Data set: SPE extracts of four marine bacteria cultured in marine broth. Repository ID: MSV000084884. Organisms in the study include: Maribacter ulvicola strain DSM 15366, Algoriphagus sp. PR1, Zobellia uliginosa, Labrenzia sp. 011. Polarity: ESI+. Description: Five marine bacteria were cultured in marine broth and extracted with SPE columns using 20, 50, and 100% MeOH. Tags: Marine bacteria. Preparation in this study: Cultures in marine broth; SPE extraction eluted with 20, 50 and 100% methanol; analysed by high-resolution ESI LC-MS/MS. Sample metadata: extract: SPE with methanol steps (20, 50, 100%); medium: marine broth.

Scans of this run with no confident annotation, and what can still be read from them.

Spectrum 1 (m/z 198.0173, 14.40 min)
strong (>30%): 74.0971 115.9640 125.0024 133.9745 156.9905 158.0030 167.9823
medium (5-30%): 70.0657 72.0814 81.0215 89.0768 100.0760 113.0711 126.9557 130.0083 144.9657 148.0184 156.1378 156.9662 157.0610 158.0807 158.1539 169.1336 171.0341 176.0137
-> No formula scored well. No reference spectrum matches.

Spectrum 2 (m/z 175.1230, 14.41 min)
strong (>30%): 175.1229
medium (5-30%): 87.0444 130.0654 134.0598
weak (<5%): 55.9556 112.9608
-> Composition C11H15N2+; not identified further.

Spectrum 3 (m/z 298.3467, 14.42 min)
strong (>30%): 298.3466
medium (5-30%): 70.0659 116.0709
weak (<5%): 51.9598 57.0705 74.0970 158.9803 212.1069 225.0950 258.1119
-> Composition C20H44N+; not identified further.

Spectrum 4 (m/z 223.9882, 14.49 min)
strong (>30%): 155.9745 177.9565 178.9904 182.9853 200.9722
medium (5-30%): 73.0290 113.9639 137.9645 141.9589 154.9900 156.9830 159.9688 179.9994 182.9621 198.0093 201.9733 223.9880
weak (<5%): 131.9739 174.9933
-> Likely inorganic or metal-containing ion.

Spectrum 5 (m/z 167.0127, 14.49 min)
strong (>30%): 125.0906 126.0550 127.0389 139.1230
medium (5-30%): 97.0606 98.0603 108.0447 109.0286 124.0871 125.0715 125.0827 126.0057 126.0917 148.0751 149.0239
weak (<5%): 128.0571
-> No formula scored well. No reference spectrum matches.

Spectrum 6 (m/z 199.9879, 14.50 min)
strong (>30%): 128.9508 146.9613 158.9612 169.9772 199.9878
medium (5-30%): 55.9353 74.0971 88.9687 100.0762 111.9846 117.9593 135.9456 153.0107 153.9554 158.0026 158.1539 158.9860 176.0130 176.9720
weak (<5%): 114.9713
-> Likely iron adduct ion: FeC5H8N2O3+.

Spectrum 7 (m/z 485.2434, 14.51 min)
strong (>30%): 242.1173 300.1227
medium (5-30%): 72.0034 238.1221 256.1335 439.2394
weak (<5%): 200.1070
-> Ion formula probably C30H33N2O4+.
Peak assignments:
  200.1070 C13H14NO+
  238.1221 C16H16NO+
  242.1173 C15H16NO2+
  256.1335 C16H18NO2+
  300.1227 C17H18NO4+
  439.2394 C29H31N2O2+ loss of CH2O2

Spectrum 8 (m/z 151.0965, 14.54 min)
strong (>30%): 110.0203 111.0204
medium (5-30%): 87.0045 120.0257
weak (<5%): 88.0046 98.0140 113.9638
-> Ion formula probably C6H15O4+. Much of the strong signal is not assigned to this ion.

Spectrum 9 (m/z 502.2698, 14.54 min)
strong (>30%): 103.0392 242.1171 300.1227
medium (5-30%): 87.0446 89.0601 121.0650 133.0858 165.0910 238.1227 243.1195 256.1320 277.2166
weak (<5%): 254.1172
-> Fragments with one fitting formula: 121.0650 C8H9O+, 103.0392 C4H7O3+, 89.0601 C4H9O2+, 87.0446 C4H7O2+. No formula scored well. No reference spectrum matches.

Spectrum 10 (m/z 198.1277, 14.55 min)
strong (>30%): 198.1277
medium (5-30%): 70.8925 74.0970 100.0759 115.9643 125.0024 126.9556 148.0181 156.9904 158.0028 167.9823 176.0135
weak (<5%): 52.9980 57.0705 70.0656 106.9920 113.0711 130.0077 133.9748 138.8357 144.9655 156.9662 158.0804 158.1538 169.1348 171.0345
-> Fragments with one fitting formula: 74.0970 C4H12N+, 70.0656 C4H8N+, 57.0705 C4H9+. No formula scored well. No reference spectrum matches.

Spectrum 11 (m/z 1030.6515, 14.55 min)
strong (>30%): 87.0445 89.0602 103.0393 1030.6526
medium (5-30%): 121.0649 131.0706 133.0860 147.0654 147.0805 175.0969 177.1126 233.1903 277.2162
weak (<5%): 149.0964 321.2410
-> Fragments with one fitting formula: 133.0860 C6H13O3+, 131.0706 C6H11O3+, 121.0649 C8H9O+, 103.0393 C4H7O3+, 89.0602 C4H9O2+, 87.0445 C4H7O2+. No formula scored well. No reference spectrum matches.

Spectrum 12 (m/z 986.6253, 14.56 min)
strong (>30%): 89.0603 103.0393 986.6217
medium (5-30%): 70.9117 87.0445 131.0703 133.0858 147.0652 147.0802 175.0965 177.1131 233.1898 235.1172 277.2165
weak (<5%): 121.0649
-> Fragments with one fitting formula: 131.0703 C6H11O3+, 103.0393 C4H7O3+, 89.0603 C4H9O2+, 87.0445 C4H7O2+. No formula scored well. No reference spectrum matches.

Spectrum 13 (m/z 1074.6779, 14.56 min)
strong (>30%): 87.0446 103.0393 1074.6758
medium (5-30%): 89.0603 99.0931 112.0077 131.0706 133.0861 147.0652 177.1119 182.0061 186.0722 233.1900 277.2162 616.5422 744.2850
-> Fragments with one fitting formula: 133.0861 C6H13O3+, 131.0706 C6H11O3+, 103.0393 C4H7O3+, 89.0603 C4H9O2+, 87.0446 C4H7O2+. No formula scored well. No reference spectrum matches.

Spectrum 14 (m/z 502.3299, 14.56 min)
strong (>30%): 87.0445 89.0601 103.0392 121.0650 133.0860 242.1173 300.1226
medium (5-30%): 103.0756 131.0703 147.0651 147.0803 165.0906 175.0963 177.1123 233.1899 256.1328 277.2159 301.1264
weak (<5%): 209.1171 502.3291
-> Fragments with one fitting formula: 121.0650 C8H9O+, 103.0756 C5H11O2+, 103.0392 C4H7O3+, 89.0601 C4H9O2+, 87.0445 C4H7O2+. No formula scored well. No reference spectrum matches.

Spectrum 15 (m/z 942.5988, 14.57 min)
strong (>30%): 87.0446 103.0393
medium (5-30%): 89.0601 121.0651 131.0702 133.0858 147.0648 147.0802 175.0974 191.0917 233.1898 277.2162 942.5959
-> Ion C46H88NO18+, likely [M+NH4]+ of C46H84O18; structure open.
Peak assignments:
  87.0446 C4H7O2+
  89.0601 C4H9O2+
  103.0393 C4H7O3+
  121.0651 C8H9O+
  131.0702 C6H11O3+
  133.0858 C6H13O3+
  147.0648 C6H11O4+
  147.0802 C10H11O+
  175.0974 C8H15O4+
  191.0917 C8H15O5+
  233.1898 C16H25O+
  277.2162 C18H29O2+
  942.5959 precursor
Ranked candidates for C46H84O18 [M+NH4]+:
  CCCCCCCCc1ccc(OCCOCCOCCOCCOCCOCCOCCOCCOCCOCCOCCOCCOCCOCCOCCOCC(=O)O)cc1 31%
  CC(C)(C)CC(C)(C)c1ccc(OCCOCCOCCOCCOCCOCCOCCOCCOCCOCCOCCOCCOCCOCCOCCOCC(=O)O)cc1 (in silico) 12%
  none of these 57%

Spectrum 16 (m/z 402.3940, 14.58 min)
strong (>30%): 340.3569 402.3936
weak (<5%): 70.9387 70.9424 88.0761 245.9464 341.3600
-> Tentatively 2-[2-(2-hydroxyethoxy)ethyl-octadecylamino]ethanol, CCCCCCCCCCCCCCCCCCN(CCO)CCOCCO or a related isomer (C24H51NO3, [M+H]+). Likely class: Organonitrogen compounds.
Peak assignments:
  88.0761 C4H10NO+
  340.3569 C22H46NO+ loss of C2H6O2
  402.3936 precursor
Ranked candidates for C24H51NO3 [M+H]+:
  2-[2-(2-hydroxyethoxy)ethyl-octadecylamino]ethanol, CCCCCCCCCCCCCCCCCCN(CCO)CCOCCO 66%
  none of these 34%

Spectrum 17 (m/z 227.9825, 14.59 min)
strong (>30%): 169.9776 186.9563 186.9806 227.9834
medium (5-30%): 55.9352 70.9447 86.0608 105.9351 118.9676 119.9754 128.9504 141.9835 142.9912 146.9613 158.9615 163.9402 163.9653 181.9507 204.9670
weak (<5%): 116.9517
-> Likely inorganic or metal-containing ion.

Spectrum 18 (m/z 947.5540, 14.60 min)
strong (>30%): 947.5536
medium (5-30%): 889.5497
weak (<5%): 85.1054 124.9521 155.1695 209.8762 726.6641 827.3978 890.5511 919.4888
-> Ion C46H84NaO18+, likely [M+Na]+ of C46H84O18; structure open. Another ion of the same compound would help confirm this.

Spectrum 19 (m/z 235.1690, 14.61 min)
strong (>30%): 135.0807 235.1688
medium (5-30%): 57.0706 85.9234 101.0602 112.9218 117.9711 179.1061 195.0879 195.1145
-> Ion formula probably C15H23O2+.
Peak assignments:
  57.0706 C4H9+
  101.0602 C5H9O2+
  135.0807 C9H11O+
  179.1061 C11H15O2+ loss of C4H8
  235.1688 precursor
Ranked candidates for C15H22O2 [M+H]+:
  3-(4-tert-butyl-5-hydroxy-2-methylphenyl)butanal, Cc1cc(C(C)(C)C)c(O)cc1C(C)CC=O 11%
  3-(3-tert-butyl-2-hydroxy-5-methylphenyl)butanal, Cc1cc(C(C)CC=O)c(O)c(C(C)(C)C)c1 4%
  none of these 85%
